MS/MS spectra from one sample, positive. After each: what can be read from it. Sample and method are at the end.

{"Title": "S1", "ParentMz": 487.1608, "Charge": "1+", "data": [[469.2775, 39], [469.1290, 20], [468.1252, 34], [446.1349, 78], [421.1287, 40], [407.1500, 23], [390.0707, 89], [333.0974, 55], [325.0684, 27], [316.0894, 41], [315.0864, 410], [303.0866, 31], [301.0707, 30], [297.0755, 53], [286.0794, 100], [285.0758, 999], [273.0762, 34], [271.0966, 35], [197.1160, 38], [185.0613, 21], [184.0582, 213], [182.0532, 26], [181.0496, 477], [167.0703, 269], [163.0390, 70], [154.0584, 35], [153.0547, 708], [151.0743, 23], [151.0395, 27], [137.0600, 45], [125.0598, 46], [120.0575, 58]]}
Small ions: 167.0703 C9H11O3+, 153.0547 C8H9O3+. RT = 4.2 min

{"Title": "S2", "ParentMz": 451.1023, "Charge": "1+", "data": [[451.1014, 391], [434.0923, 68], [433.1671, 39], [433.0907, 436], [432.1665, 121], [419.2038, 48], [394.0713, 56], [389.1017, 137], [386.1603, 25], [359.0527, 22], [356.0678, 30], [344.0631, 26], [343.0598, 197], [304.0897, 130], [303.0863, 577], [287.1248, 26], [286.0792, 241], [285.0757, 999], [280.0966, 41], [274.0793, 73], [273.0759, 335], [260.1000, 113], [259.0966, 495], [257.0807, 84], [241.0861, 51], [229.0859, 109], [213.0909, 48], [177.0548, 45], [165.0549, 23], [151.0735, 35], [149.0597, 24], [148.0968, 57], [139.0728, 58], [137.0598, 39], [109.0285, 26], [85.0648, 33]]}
Tentative composition C24H19O9+. (p = 0.84). RT = 4.2 min.
Annotated peaks: 451.1014 = precursor; 433.0907 = C24H17O8+ (loss of H2O); 389.1017 = C23H17O6+ (loss of CH2O3); 343.0598 = C21H11O5+; 303.0863 = C16H15O6+; 285.0757 = C16H13O5+; 273.0759 = C15H13O5+; 257.0807 = C15H13O4+; 241.0861 = C15H13O3+; 229.0859 = C14H13O3+; 213.0909 = C14H13O2+; 177.0548 = C10H9O3+

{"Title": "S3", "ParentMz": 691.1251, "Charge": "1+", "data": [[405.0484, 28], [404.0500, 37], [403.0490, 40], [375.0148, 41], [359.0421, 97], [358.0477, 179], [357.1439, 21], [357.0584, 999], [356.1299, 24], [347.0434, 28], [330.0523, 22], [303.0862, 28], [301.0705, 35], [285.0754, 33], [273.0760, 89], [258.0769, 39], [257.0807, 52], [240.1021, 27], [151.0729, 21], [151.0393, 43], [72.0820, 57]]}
Tentative composition C32H28NaO16+. This ion alone may not settle the call. (p = 0.63). RT = 4.2 min.
Annotated peaks: 403.0490 = C13H16NaO13+; 357.0584 = C16H14NaO8+; 273.0760 = C15H13O5+; 257.0807 = C15H13O4+; 151.0393 = C8H7O3+

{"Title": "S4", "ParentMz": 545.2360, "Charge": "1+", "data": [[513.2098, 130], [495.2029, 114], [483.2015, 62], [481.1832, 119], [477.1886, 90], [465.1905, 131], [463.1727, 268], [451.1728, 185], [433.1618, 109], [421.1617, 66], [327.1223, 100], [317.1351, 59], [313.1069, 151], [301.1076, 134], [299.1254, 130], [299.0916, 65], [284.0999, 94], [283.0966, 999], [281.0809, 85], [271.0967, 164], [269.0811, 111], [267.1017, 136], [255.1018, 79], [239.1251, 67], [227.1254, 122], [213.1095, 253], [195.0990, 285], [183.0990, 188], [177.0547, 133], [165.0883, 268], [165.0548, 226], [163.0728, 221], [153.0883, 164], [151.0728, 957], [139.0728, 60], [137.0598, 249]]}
Losses from the precursor: CH4O to 513.2098. Small ions: 137.0598 C8H9O2+. Candidate ion formulas, none certain: C27H38NaO10+ (100% of fragment height). RT = 4.3 min

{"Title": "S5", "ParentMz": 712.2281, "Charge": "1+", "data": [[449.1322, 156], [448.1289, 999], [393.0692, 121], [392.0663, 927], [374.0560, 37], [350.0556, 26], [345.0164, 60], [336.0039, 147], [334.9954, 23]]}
Candidate ion formulas, none certain: C37H40NNaO10P+ (100% of fragment height). RT = 4.3 min

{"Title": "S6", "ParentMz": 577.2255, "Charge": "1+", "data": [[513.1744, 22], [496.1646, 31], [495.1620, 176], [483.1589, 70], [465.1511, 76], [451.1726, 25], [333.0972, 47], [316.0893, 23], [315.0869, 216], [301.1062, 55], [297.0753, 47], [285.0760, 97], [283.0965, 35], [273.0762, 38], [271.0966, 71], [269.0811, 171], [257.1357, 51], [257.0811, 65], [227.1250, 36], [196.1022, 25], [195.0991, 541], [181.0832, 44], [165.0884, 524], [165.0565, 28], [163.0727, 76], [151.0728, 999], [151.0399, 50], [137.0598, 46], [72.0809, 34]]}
Tentative composition C24H42KO13+. This ion alone may not settle the call. Some main peaks are unassigned, so the spectrum may be mixed. RT = 4.3 min

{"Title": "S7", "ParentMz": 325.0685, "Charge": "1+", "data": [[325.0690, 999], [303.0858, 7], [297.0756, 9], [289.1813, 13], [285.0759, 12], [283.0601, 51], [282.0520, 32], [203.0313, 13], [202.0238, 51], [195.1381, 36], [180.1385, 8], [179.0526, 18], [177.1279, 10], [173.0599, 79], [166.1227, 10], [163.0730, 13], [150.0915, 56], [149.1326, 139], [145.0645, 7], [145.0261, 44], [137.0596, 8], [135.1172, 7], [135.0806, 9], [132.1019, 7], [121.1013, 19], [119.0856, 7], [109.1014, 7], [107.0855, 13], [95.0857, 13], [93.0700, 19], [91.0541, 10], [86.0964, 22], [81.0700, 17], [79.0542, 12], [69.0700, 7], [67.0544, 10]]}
Small ions: 150.0915 C9H12NO+, 145.0645 C10H9O+, 135.0806 C9H11O+, 132.1019 C6H14NO2+, 121.1013 C9H13+, 119.0856 C9H11+, 107.0855 C8H11+, 95.0857 C7H11+, 93.0700 C7H9+, 91.0541 C7H7+, 86.0964 C5H12N+, 81.0700 C6H9+, 79.0542 C6H7+, 67.0544 C5H7+. RT = 4.4 min

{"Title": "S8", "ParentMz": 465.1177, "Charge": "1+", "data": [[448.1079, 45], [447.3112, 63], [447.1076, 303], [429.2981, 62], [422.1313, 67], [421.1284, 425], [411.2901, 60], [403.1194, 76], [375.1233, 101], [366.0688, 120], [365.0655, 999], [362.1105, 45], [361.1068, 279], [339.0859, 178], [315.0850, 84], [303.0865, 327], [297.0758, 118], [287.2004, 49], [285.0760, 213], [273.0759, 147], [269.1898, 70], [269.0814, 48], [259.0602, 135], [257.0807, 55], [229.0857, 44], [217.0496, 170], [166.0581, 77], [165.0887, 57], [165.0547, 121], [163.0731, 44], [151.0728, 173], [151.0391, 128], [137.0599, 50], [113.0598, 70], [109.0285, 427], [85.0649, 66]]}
Likely formula C25H20O9 ([M+H]+, ion C25H21O9+). (p = 0.72). RT = 4.5 min.
Annotated peaks: 447.1076 = C25H19O8+ (loss of H2O); 421.1284 = C24H21O7+ (loss of CO2); 375.1233 = C23H19O5+ (loss of C2H2O4); 365.0655 = C20H13O7+; 361.1068 = C22H17O5+; 339.0859 = C19H15O6+; 303.0865 = C16H15O6+; 297.0758 = C17H13O5+; 285.0760 = C16H13O5+; 273.0759 = C15H13O5+; 269.0814 = C16H13O4+; 259.0602 = C14H11O5+; 257.0807 = C15H13O4+; 229.0857 = C14H13O3+; 217.0496 = C12H9O4+; 165.0547 = C9H9O3+; 151.0391 = C8H7O3+; 137.0599 = C8H9O2+; 113.0598 = C6H9O2+; 109.0285 = C6H5O2+; 85.0649 = C5H9O+

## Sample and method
Organism or sample type: Alternaria
Instrument: Q Exactive
Study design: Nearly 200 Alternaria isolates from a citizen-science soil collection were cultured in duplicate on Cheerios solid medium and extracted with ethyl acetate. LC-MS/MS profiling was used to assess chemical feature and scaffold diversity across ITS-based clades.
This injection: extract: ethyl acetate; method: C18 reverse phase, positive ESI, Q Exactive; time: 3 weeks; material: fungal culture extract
Study: Chemical and Genetic Fungal Diversity
Keywords: LCMS, ALTERNARIA
Repository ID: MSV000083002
